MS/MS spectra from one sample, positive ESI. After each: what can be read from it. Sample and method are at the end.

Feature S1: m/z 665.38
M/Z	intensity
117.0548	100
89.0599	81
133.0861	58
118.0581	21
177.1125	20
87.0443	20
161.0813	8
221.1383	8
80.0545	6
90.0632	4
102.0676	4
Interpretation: Ion C28H58NO16+, likely [M+NH4]+ of C28H54O16; structure open. What was isolated is the M+1 isotope of that ion. Elutes at 6.0 min.

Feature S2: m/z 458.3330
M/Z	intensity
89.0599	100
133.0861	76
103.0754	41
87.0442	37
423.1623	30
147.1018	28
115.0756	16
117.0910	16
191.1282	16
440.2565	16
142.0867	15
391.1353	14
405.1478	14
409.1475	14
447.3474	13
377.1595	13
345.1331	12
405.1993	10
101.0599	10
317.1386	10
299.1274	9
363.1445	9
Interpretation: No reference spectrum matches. No formula scored well. By mass alone: 147.1018 C7H15O3+, 133.0861 C6H13O3+, 103.0754 C5H11O2+, 89.0599 C4H9O2+, 87.0442 C4H7O2+. Elutes at 6.0 min.

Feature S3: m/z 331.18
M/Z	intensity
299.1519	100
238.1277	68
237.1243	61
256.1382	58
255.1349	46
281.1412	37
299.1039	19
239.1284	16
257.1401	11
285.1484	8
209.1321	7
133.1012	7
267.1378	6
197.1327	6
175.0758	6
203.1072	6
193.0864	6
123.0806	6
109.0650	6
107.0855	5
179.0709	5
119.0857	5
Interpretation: Reads as calcium adduct ion (CaC16H30NO2Na+). Elutes at 6.0 min.

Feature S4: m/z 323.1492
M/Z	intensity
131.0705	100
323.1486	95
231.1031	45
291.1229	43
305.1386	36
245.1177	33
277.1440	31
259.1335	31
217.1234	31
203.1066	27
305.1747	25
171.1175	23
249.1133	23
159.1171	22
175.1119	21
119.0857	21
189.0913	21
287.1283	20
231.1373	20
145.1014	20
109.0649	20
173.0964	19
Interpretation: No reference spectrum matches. No formula scored well. By mass alone: 171.1175 C13H15+, 159.1171 C12H15+, 145.1014 C11H13+, 131.0705 C6H11O3+, 119.0857 C9H11+. Elutes at 6.0 min.

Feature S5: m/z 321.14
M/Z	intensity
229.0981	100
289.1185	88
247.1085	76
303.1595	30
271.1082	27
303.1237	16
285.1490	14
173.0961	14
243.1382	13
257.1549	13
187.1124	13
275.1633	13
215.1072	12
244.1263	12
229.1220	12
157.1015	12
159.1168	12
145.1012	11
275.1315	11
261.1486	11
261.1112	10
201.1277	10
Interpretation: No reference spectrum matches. No formula scored well. By mass alone: 157.1015 C12H13+. Elutes at 6.0 min.

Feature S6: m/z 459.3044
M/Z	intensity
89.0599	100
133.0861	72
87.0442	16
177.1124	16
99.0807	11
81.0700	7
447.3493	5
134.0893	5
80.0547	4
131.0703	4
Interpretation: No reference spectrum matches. No formula scored well. By mass alone: 133.0861 C6H13O3+, 99.0807 C6H11O+, 89.0599 C4H9O2+, 87.0442 C4H7O2+, 81.0700 C6H9+. Elutes at 6.0 min.

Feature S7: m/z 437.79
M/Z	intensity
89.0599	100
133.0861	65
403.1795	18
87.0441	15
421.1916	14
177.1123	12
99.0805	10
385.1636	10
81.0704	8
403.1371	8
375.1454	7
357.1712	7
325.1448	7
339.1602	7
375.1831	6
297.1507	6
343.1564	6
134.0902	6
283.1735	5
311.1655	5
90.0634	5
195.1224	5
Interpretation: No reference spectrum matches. No formula scored well. By mass alone: 133.0861 C6H13O3+, 99.0805 C6H11O+, 89.0599 C4H9O2+, 87.0441 C4H7O2+, 81.0704 C6H9+. Elutes at 6.0 min.

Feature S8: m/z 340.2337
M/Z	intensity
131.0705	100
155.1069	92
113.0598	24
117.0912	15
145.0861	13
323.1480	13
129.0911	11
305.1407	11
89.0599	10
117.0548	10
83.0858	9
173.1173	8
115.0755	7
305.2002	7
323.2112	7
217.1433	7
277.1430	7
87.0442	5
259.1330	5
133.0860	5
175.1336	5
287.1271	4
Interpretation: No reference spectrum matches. No formula scored well. By mass alone: 131.0705 C6H11O3+, 129.0911 C7H13O2+, 117.0912 C6H13O2+, 113.0598 C6H9O2+, 89.0599 C4H9O2+. Elutes at 6.0 min.

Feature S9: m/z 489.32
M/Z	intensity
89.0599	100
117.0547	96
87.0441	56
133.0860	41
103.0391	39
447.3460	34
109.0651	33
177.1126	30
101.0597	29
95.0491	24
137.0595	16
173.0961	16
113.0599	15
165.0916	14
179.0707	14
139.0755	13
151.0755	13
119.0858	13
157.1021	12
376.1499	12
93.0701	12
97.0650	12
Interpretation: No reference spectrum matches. No formula scored well. By mass alone: 133.0860 C6H13O3+, 117.0547 C5H9O3+, 103.0391 C4H7O3+, 89.0599 C4H9O2+, 87.0441 C4H7O2+. Elutes at 6.1 min.

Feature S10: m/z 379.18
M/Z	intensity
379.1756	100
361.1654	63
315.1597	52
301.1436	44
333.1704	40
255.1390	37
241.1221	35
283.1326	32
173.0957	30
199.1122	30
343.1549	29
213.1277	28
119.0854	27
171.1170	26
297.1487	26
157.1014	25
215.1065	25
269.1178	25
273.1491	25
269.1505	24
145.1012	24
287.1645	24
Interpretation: Reads as calcium adduct ion (CaC16H34NO4Cl+). Elutes at 6.1 min.

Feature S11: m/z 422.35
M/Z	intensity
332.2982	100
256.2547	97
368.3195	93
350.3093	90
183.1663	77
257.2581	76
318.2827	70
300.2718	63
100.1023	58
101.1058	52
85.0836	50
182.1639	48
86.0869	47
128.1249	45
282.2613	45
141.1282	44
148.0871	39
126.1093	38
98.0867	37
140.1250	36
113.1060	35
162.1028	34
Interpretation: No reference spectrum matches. No formula scored well. By mass alone: 162.1028 C9H12N3+, 148.0871 C8H10N3+. Elutes at 6.1 min.

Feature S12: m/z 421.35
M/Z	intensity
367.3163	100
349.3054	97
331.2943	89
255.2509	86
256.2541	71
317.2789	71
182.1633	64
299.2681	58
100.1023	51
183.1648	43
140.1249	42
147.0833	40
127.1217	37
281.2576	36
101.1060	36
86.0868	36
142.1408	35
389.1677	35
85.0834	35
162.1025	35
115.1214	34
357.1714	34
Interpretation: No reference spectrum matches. No formula scored well. By mass alone: 162.1025 C9H12N3+. Elutes at 6.1 min.

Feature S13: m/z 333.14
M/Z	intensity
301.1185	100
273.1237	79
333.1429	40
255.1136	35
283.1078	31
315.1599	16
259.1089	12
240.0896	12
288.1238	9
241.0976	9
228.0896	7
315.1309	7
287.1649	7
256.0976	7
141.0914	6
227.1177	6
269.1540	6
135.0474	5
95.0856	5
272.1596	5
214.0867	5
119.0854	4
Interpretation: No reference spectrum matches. No formula scored well. By mass alone: 95.0856 C7H11+. Elutes at 6.1 min.

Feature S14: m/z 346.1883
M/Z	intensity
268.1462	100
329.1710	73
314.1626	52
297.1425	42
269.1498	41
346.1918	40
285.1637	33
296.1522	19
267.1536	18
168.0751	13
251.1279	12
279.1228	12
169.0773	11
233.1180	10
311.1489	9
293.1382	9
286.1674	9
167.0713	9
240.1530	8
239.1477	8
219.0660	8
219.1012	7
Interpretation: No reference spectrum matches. No formula scored well. Elutes at 6.1 min.

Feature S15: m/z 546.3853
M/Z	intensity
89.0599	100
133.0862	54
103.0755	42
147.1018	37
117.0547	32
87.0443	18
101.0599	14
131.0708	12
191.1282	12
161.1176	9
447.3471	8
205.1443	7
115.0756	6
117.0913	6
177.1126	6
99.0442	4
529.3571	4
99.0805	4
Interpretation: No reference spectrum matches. No formula scored well. By mass alone: 147.1018 C7H15O3+, 133.0862 C6H13O3+, 117.0547 C5H9O3+, 103.0755 C5H11O2+, 89.0599 C4H9O2+. Elutes at 6.1 min.

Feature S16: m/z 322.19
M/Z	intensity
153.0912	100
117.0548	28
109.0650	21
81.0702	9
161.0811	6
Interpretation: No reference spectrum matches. No formula scored well. By mass alone: 117.0548 C5H9O3+, 109.0650 C7H9O+, 81.0702 C6H9+. Elutes at 6.2 min.

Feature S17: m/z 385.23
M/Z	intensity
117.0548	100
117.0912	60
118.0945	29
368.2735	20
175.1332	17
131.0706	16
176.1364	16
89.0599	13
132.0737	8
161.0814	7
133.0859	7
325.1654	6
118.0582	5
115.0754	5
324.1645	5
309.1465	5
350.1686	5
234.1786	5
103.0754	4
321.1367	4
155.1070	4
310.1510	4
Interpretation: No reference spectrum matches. No formula scored well. By mass alone: 161.0814 C7H13O4+, 131.0706 C6H11O3+, 117.0912 C6H13O2+, 117.0548 C5H9O3+, 89.0599 C4H9O2+. Elutes at 6.2 min.

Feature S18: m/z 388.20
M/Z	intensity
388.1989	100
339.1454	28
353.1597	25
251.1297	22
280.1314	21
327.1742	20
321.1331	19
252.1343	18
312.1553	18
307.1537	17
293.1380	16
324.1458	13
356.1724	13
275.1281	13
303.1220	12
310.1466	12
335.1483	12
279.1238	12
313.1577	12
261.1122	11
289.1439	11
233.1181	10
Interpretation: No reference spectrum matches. No formula scored well. Elutes at 6.2 min.

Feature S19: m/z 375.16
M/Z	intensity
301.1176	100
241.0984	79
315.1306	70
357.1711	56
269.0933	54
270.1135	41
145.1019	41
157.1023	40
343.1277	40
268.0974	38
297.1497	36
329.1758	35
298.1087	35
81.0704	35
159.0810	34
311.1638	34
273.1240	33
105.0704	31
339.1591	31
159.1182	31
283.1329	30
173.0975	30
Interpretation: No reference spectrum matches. No formula scored well. By mass alone: 145.1019 C11H13+, 105.0704 C8H9+, 81.0704 C6H9+. Elutes at 6.2 min.

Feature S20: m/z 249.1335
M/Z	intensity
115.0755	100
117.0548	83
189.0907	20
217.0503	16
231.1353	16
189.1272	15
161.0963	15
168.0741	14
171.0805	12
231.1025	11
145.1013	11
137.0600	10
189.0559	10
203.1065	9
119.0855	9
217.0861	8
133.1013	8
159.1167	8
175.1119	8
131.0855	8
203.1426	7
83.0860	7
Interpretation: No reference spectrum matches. No formula scored well. By mass alone: 117.0548 C5H9O3+, 115.0755 C6H11O2+, 83.0860 C6H11+. Elutes at 6.2 min.

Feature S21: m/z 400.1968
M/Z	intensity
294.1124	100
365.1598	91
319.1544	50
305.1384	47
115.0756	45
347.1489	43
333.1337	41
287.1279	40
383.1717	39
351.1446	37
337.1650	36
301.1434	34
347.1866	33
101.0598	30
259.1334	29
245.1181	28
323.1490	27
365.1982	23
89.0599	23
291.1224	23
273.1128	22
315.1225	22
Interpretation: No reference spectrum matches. No formula scored well. By mass alone: 115.0756 C6H11O2+, 101.0598 C5H9O2+, 89.0599 C4H9O2+. Elutes at 6.2 min.

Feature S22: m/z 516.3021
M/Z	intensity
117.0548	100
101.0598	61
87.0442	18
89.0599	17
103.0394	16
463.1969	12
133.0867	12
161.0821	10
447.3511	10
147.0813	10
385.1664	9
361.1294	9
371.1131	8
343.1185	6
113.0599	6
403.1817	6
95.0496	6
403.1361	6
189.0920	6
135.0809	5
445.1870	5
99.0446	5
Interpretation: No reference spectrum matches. No formula scored well. By mass alone: 117.0548 C5H9O3+, 103.0394 C4H7O3+, 101.0598 C5H9O2+, 89.0599 C4H9O2+, 87.0442 C4H7O2+. Elutes at 6.3 min.

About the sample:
Source given for the study: environmental samples
MS platform: Q Exactive
Study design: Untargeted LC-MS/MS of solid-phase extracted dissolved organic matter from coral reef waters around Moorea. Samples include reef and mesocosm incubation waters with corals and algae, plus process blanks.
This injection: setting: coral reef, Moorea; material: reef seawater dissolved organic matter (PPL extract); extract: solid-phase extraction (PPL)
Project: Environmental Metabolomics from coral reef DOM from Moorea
